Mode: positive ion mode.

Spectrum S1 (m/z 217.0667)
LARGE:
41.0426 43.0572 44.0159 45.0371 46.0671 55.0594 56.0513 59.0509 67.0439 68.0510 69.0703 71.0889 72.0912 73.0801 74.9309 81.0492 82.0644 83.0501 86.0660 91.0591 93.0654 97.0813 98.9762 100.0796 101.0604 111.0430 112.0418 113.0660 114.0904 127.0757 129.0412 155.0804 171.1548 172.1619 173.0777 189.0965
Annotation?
Losses from the precursor: CO2 to 173.0777. Small ions: 69.0703 C5H9+, 68.0510 C4H6N+, 59.0509 C3H7O+, 56.0513 C3H6N+, 46.0671 C2H8N+. Retention time: 191 s.

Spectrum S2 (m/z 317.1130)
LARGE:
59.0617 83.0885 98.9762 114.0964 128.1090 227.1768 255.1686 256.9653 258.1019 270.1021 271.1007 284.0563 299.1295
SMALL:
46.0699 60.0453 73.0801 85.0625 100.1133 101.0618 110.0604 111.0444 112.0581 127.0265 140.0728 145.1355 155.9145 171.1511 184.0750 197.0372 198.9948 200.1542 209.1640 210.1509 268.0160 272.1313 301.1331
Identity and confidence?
Tentative composition C11H22N2NaO5S+. This ion alone may not settle the call. Much of the strong signal is not assigned to this ion. Retention time: 194 s.

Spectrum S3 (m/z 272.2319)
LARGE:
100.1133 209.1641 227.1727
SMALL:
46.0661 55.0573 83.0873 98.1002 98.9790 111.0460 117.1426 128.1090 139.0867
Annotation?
Small ions: 100.1133 C6H14N+. Formula candidates: C14H30N3O2+ 0.27. Retention time: 192 s.

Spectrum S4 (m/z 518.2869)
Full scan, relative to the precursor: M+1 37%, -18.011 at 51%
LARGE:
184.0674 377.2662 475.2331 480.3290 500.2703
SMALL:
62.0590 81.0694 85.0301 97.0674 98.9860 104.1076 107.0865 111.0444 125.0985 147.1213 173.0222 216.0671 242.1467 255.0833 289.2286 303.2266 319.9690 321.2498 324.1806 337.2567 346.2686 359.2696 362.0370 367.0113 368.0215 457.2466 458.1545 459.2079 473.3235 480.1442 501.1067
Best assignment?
Small ions: 125.0985 C8H13O+, 107.0865 C8H11+, 104.1076 C5H14NO+, 85.0301 C4H5O2+, 62.0590 C2H8NO+. Formula candidates: C25H45NO8P+ 0.12. Retention time: 190 s.

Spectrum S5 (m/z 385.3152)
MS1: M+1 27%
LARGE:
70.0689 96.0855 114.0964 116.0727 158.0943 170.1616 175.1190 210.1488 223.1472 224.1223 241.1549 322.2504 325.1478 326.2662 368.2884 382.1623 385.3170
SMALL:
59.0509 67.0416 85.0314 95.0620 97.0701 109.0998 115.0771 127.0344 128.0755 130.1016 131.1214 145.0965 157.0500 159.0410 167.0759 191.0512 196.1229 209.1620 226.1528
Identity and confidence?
Formula candidates: C20H41N4O3+ 0.55. Top candidate: [M+H]+ of C20H40N4O3. Assuming C20H41N4O3+: fragments: 322.2504 C18H32N3O2+, 241.1549 C12H21N2O3+, 209.1620 C7H21N4O3+, 175.1190 C6H15N4O2+, 158.0943 C6H12N3O2+, 116.0727 C5H10NO2+, 115.0771 C6H11O2+, 95.0620 C5H7N2+, 59.0509 C3H7O+. Retention time: 193 s.

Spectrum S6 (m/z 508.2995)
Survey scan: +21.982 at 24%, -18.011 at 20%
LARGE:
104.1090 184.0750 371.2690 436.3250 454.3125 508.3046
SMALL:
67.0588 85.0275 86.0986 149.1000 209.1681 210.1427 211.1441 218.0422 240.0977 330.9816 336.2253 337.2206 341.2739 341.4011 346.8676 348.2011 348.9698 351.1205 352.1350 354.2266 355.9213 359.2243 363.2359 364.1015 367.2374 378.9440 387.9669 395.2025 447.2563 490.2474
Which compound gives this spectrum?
Small ions: 104.1090 C5H14NO+, 86.0986 C5H12N+. Possible markers: 104.1090 (choline). Retention time: 191 s.

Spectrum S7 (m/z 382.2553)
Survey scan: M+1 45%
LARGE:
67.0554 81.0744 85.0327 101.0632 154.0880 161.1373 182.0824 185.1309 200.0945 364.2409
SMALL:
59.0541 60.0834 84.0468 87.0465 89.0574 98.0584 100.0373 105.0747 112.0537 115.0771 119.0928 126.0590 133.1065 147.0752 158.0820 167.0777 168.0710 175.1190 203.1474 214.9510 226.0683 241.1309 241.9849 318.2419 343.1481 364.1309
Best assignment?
Small ions: 67.0554 C5H7+. Retention time: 193 s.

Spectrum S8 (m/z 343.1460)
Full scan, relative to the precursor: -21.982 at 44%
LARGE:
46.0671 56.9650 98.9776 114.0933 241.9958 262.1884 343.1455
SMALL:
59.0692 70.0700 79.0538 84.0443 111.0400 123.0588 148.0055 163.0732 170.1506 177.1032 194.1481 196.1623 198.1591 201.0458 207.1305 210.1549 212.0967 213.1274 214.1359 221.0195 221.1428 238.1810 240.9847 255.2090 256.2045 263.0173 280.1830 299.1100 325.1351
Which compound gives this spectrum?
Small ions: 114.0933 C6H12NO+, 46.0671 C2H8N+. Retention time: 193 s.

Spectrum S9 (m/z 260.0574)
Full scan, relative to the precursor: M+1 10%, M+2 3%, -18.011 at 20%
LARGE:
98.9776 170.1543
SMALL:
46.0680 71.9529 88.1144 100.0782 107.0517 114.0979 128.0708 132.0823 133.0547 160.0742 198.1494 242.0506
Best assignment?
Formula candidates: C10H14NO5S+ 0.64. Top candidate: [M+H]+ of C10H13NO5S. Retention time: 191 s.

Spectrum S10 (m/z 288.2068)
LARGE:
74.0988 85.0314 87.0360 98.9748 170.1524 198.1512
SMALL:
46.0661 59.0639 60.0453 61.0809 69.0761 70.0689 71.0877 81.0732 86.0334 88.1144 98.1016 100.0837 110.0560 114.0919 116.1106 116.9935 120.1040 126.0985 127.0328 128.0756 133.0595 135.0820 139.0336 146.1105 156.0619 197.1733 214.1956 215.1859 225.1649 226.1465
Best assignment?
Composition C15H28NO4+; not identified further. The selected precursor is its M+2 isotope peak. Retention time: 191 s.

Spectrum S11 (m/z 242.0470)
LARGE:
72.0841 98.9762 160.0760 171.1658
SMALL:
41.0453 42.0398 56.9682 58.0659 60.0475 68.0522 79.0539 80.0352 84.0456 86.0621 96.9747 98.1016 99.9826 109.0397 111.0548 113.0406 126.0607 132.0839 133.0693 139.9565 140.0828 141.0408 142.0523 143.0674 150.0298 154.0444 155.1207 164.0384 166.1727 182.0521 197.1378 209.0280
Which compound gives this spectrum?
Small ions: 86.0621 C4H8NO+, 84.0456 C4H6NO+, 58.0659 C3H8N+. Retention time: 191 s.

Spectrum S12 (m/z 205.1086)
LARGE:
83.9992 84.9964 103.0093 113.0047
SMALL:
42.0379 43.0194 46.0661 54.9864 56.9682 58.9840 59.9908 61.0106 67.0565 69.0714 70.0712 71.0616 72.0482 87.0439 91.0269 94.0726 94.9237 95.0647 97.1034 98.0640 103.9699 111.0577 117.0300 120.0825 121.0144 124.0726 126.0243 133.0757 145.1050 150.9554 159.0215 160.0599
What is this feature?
Small ions: 120.0825 C8H10N+, 111.0577 C5H7N2O+, 97.1034 C7H13+, 87.0439 C4H7O2+, 71.0616 C3H7N2+, 69.0714 C5H9+, 46.0661 C2H8N+, 43.0194 C2H3O+. Retention time: 193 s.

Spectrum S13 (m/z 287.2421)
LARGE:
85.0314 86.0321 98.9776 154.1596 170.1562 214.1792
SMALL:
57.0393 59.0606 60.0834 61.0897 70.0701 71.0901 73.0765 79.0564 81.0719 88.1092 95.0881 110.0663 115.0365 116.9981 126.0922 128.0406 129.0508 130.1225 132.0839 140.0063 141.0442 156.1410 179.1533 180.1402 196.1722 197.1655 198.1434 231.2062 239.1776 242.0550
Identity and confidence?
Small ions: 154.1596 C10H20N+, 73.0765 C3H9N2+, 59.0606 C2H7N2+. Retention time: 191 s.

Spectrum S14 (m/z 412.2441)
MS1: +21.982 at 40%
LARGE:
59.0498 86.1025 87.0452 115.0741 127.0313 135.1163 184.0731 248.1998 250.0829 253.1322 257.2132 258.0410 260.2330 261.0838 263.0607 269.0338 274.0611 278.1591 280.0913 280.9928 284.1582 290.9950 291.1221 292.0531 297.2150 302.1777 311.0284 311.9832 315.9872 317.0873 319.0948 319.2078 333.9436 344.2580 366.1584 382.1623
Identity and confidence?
Tentatively the lipid LPC 10:0 (C18H39NO7P, [M]+). Much of the strong signal is not assigned to this ion. Retention time: 194 s.

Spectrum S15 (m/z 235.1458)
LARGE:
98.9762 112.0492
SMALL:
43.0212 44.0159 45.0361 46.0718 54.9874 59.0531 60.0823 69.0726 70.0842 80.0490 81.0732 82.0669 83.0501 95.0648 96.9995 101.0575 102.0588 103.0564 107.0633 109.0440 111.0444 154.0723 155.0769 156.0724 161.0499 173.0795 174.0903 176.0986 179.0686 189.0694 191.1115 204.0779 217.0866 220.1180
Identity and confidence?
Small ions: 82.0669 C5H8N+, 60.0823 C3H10N+. Retention time: 194 s.

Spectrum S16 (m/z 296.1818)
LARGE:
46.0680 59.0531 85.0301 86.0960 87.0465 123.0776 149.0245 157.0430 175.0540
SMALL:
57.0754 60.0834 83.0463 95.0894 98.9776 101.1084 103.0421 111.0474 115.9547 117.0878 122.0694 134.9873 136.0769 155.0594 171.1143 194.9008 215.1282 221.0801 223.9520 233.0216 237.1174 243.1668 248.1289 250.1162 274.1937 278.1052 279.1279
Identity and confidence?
Small ions: 101.1084 C5H13N2+, 86.0960 C5H12N+, 85.0301 C4H5O2+. Possible markers: 86.0960 (leucine or isoleucine immonium). Retention time: 194 s.

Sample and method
Sample origin: Haliotis discus hannai
Acquired on: ABI Sciex 5600 TripleTOF
Material: hepatopancreas
Acclimation: 30 °C for 62 days
Treatment: 31 °C acute heat for 3 hours
Method: positive ion mode, HILIC
Sample metadata: chromatography: HILIC; Acquity UPLC BEH Amide (100 x 2.1mm, 1.7µm); heat exposure: group H exposure to 31°C for 3hours
Project: Metabolomics Adaptation of Juvenile Pacific Abalone Haliotis discus hannai to Heat Stress
